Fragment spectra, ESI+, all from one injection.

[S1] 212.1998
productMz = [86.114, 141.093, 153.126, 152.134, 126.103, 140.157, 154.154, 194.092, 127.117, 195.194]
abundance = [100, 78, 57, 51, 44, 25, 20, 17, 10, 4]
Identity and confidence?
Ion formula probably C13H26NO+. Some main peaks are unassigned, so the spectrum may be mixed. Elutes at 30.3 min.

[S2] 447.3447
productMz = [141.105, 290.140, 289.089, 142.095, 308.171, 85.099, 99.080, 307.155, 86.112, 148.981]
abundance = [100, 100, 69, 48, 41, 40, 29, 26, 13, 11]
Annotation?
Ion formula probably C28H47O4+. Some main peaks are unassigned, so the spectrum may be mixed. Elutes at 30.6 min.

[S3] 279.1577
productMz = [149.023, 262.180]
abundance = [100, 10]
annotation = ["C8H5O3+", ""]
What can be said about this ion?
Likely formula C16H22O4 ([M+H]+, ion C16H23O4+). Class: Benzene and substituted derivatives. Elutes at 30.5 min.
Possible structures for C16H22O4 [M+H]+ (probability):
- Dibutyl phthalate, CCCCOC(=O)c1ccccc1C(=O)OCCCC 0.30
- Diisobutyl phthalate, CC(C)COC(=O)c1ccccc1C(=O)OCC(C)C 0.11
- MEHP, CCCCC(CC)COC(=O)c1ccccc1C(=O)O 0.07
- Octyl hydrogen phthalate, CCCCCCCCOC(=O)c1ccccc1C(=O)O 0.05
- none of these 0.47

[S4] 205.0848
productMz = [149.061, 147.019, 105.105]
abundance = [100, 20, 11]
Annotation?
Ion formula probably C12H13O3+. This scan alone may not settle the call. Some main peaks are unassigned, so the spectrum may be mixed. Elutes at 30.2 min.

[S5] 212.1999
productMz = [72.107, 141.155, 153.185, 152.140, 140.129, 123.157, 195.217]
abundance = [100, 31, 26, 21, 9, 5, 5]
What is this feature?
Ion formula probably C13H26NO+. Some main peaks are unassigned, so the spectrum may be mixed. Elutes at 30.6 min.

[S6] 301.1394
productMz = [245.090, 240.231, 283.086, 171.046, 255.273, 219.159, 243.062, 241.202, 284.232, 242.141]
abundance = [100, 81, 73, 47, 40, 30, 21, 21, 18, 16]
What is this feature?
Ion formula probably C16H22NaO4+. This scan alone may not settle the call. Elutes at 30.3 min.

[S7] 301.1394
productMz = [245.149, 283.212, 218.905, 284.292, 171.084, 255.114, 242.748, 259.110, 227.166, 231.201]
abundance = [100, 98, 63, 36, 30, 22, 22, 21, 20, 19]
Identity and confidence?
Ion formula probably C16H22NaO4+. This scan alone may not settle the call. Elutes at 30.5 min.

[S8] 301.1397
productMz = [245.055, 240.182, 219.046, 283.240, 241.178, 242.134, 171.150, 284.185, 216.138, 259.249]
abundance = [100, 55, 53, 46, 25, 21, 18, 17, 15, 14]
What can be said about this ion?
Ion formula probably C16H22NaO4+. This scan alone may not settle the call. Some main peaks are unassigned, so the spectrum may be mixed. Elutes at 30.6 min.

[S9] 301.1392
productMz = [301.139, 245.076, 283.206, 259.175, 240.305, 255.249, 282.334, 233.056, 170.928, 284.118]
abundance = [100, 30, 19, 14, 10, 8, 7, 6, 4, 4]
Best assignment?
Ion formula probably C16H22NaO4+. This scan alone may not settle the call. Elutes at 30.1 min.

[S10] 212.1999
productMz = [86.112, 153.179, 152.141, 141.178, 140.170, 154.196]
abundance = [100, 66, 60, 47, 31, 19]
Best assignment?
Ion formula probably C13H26NO+. This scan alone may not settle the call. Some main peaks are unassigned, so the spectrum may be mixed. Elutes at 30.4 min.

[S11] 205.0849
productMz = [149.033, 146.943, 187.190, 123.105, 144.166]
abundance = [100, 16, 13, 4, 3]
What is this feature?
Ion formula probably C12H13O3+. Some main peaks are unassigned, so the spectrum may be mixed. Elutes at 30.4 min.

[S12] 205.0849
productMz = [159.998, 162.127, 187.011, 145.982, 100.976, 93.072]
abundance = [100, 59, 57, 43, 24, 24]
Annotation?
Ion formula probably C12H13O3+. This scan alone may not settle the call. Elutes at 30.3 min.

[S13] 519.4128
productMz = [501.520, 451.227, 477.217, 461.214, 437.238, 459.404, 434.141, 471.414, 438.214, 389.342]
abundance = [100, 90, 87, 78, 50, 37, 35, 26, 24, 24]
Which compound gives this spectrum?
Ion formula probably C31H55N2O4+. This ion alone may not settle the call. Some main peaks are unassigned, so the spectrum may be mixed. Elutes at 30.5 min.

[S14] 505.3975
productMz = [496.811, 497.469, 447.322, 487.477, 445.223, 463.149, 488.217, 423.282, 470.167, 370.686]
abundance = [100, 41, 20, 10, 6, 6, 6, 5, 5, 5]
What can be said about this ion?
Ion formula probably C30H53N2O4+. This scan alone may not settle the call. Some main peaks are unassigned, so the spectrum may be mixed. Elutes at 30.1 min.

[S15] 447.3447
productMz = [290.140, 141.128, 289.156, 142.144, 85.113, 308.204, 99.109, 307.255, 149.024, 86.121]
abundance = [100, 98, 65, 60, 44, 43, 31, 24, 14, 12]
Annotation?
Ion formula probably C28H47O4+. This scan alone may not settle the call. Some main peaks are unassigned, so the spectrum may be mixed. Elutes at 30.4 min.

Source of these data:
Organism or sample type: Homo sapiens
Acquired on: LTQ Velos ETD
Clinical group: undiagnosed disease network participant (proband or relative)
Method: LC-MS/MS lipidomics positive mode
Material: blood plasma
Dataset: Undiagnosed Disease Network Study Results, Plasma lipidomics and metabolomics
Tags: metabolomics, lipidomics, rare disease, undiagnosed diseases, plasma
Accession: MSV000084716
